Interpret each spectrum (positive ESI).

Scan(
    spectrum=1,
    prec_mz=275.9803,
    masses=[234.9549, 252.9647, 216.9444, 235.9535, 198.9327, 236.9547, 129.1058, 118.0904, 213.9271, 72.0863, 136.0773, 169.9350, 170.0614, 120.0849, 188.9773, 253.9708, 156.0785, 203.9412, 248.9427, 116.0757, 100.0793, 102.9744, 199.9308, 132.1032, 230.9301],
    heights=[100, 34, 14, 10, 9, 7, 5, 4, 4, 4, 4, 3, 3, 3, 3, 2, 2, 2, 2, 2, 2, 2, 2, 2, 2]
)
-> Reads as inorganic or metal-containing ion. Estimated probability 0.80. tR 119 s.

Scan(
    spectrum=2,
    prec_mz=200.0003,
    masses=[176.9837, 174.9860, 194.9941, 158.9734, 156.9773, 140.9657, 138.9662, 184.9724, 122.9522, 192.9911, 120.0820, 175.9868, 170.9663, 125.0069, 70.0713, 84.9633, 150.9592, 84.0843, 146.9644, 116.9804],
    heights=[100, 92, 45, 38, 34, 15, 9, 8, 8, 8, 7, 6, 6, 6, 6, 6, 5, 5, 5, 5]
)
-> Reads as inorganic or metal-containing ion. Estimated probability 0.80. tR 119 s.

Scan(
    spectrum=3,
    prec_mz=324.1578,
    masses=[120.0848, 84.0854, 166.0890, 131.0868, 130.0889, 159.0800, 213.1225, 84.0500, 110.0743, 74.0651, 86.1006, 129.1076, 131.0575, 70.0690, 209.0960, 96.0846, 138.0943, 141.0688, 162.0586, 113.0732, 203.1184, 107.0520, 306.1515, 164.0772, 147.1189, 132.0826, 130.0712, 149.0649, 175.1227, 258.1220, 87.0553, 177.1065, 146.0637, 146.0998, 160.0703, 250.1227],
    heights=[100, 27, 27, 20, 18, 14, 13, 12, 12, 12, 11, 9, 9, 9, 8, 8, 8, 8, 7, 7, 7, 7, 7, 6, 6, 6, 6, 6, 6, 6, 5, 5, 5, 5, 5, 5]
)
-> Ion formula probably C15H22N3O5+. Some main peaks are unassigned, so the spectrum may be mixed. tR 146 s.

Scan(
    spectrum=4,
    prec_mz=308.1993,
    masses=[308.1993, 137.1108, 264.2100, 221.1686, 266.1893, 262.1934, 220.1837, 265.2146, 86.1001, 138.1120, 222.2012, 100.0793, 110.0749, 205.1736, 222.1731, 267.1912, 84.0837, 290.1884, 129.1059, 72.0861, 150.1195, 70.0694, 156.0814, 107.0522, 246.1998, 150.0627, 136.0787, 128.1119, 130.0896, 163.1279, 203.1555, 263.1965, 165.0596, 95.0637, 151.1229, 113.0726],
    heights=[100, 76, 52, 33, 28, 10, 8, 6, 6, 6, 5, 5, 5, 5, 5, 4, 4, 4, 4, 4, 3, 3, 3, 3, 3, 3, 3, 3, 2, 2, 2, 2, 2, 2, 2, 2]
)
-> Ion formula probably C16H26N3O3+. A better scan would help confirm this. tR 148 s.

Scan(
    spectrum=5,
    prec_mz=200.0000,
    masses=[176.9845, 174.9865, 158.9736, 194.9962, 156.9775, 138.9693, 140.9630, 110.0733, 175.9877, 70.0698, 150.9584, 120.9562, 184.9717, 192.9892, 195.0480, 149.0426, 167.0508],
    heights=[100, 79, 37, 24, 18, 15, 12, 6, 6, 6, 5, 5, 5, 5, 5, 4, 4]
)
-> Reads as inorganic or metal-containing ion. Estimated probability 0.80. tR 95 s.

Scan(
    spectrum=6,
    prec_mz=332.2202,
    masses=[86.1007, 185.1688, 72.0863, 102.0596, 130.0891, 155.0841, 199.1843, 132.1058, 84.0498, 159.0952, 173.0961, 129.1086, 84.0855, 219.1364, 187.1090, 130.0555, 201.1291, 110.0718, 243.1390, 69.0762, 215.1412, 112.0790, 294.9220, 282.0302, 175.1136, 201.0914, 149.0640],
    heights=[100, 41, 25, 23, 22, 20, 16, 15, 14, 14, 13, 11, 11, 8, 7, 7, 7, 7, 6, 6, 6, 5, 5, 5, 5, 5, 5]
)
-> The ion is C15H30N3O5+. A better scan would help confirm this. Some main peaks are unassigned, so the spectrum may be mixed. tR 140 s.

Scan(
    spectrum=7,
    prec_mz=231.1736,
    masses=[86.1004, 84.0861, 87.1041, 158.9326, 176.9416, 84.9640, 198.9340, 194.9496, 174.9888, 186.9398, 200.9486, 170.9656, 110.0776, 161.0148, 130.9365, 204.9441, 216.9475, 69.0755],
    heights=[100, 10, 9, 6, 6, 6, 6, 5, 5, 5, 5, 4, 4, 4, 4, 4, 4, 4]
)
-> Ion formula probably C11H23N2O3+. This spectrum alone may not be enough to confirm it. Some main peaks are unassigned, so the spectrum may be mixed. tR 91 s.

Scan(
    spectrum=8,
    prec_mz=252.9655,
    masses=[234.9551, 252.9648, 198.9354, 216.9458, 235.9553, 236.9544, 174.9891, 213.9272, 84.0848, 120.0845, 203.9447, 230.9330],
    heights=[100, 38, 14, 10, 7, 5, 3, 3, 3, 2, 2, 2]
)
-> Reads as inorganic or metal-containing ion. Estimated probability 0.80. tR 109 s.

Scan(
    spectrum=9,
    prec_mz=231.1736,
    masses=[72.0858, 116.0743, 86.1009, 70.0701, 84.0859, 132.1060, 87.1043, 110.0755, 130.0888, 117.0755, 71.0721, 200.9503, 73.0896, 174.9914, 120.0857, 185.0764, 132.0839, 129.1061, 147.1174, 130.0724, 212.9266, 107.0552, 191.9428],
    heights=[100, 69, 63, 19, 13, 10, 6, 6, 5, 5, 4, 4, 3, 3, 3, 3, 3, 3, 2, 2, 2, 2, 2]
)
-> Ion formula probably C11H23N2O3+. A better scan would help confirm this. Some main peaks are unassigned, so the spectrum may be mixed. tR 143 s.

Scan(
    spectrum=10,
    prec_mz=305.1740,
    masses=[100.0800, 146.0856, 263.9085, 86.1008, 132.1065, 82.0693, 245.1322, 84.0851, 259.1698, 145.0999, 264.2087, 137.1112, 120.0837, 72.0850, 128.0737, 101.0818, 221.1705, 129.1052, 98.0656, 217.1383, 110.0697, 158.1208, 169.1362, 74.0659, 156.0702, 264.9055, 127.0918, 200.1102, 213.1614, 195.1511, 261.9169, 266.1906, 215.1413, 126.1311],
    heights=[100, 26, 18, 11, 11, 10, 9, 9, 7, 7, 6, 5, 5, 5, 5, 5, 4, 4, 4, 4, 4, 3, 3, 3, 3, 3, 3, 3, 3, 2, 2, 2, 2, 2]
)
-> Ion formula probably C13H25N2O6+. A better scan would help confirm this. Some main peaks are unassigned, so the spectrum may be mixed. tR 138 s.

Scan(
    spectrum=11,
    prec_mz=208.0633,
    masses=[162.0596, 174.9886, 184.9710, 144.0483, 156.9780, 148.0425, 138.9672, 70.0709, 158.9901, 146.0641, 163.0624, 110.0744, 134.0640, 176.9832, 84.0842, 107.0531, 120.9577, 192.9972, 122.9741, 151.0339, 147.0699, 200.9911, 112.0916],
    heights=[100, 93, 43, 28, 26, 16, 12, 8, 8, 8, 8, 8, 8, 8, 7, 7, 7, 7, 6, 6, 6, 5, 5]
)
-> Probably not a sample metabolite as such: calcium adduct ion, CaC7H15NO2Na+. Estimated probability 0.70. tR 88 s.

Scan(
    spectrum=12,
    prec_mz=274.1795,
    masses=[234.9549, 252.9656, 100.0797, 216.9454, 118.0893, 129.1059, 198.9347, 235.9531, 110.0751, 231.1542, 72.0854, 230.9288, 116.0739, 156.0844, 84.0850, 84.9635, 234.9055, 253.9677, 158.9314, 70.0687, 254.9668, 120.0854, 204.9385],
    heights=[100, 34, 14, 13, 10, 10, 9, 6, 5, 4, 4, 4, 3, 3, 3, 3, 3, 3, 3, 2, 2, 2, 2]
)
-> Ion formula probably C12H24N3O4+. This spectrum alone may not be enough to confirm it. Some main peaks are unassigned, so the spectrum may be mixed. tR 111 s.

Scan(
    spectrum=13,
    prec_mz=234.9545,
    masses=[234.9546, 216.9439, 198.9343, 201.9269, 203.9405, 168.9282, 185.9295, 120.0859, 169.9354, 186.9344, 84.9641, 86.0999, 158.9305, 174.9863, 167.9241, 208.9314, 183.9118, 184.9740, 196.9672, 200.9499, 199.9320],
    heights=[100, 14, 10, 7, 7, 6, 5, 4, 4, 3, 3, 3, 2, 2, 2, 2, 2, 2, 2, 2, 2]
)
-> Reads as inorganic or metal-containing ion. Estimated probability 0.80. tR 127 s.

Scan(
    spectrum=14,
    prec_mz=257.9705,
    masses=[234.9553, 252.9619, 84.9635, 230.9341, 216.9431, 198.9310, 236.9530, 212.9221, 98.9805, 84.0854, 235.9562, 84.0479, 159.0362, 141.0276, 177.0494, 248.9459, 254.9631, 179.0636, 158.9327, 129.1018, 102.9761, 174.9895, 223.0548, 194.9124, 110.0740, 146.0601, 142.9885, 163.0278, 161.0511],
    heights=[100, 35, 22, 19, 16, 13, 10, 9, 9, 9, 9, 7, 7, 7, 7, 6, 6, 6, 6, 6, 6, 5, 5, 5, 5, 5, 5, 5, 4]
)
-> Reads as inorganic or metal-containing ion. Estimated probability 0.80. tR 104 s.

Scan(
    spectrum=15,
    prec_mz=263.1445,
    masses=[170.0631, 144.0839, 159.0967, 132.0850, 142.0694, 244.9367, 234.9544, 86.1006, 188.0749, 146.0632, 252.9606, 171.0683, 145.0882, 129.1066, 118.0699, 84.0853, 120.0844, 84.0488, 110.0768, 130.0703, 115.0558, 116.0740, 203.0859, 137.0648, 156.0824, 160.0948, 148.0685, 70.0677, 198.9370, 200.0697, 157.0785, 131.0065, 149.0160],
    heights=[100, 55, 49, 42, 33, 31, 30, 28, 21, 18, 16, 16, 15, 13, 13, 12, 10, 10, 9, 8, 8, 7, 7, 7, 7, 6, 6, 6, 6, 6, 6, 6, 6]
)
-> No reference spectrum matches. Candidate ion formulas, none certain: C11H23N2O3S+ 0.12. tR 142 s.

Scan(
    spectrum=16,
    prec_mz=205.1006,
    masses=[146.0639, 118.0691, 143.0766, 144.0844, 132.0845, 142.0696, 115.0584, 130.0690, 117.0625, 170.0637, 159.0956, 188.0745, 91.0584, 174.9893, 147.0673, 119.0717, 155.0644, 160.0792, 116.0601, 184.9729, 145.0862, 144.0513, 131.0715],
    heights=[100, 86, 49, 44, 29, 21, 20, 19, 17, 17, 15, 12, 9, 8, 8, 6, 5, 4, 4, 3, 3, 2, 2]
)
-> Likely formula C11H12N2O2 ([M+H]+, ion C11H13N2O2+). Some main peaks are unassigned, so the spectrum may be mixed. tR 97 s.

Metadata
Organism or sample type: Mus musculus
Mass spectrometer: impact
Sample metadata: material: feces; extract: 50% methanol; treatment: Trypanosoma cruzi infection (CL+Luc); method: LC-MS C18 positive ESI, maXis Impact; time: day 17 post-infection; health: Chagas disease (infected); infection phase: post; latitude and longitude as deposited: 32.84 N, 117.26 W
Accession: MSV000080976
